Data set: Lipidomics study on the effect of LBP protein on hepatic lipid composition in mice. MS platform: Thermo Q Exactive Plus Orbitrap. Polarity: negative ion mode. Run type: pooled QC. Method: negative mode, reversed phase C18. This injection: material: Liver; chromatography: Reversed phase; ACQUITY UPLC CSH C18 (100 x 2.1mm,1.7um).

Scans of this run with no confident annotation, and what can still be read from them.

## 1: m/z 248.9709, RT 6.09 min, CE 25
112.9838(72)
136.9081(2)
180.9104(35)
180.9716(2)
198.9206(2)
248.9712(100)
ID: Reads as inorganic or metal-containing ion. A better scan would help confirm this. Confidence 0.76. The spectrum may be mixed.

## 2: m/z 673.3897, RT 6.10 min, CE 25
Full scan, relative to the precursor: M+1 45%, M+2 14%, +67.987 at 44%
75.0070(3)
85.0274(6) <C2H6NaO2->
99.0071(4) <C4H3O3->
112.9840(4)
113.0226(22) <C5H5O3->
175.0227(7) <C6H7O6->
429.3705(5) <C29H49O2->
605.2871(3)
605.4028(100) <C35H57O8->
673.3884(8) <C36H58NaO10- (precursor)>
ID: Best ion formula, uncertain: C36H58NaO10-. This ion alone may not settle the call. Confidence 0.60.

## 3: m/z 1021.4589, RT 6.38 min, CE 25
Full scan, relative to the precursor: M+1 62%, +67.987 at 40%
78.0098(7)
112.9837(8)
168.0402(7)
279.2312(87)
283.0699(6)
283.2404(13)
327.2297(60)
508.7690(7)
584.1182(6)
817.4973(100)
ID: No confident match or formula.

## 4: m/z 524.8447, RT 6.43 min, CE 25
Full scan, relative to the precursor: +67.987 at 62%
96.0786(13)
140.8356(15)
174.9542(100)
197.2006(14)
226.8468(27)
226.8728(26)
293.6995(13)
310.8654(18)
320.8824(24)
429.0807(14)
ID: Reads as inorganic or metal-containing ion. Confidence 0.65.

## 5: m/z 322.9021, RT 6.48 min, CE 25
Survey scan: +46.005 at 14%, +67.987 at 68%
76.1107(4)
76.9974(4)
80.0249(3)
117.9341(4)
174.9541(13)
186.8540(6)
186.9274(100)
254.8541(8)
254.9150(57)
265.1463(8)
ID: Reads as inorganic or metal-containing ion. Confidence 0.80.

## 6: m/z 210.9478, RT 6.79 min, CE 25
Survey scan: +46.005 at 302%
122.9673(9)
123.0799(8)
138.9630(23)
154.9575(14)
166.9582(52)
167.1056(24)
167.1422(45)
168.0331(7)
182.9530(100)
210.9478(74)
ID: Reads as inorganic or metal-containing ion. Confidence 0.80.

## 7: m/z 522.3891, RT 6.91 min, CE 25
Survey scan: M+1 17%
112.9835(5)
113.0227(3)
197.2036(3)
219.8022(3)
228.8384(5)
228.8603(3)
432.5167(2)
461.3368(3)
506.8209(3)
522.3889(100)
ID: Best ion formula, uncertain: C27H57NO6P-. A better scan would help confirm this.

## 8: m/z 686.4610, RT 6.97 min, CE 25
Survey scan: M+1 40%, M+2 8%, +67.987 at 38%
618.4736(100) <C34H68NO6S->
ID: Best ion formula, uncertain: C35H69NNaO8S-. This ion alone may not settle the call. Confidence 0.51.
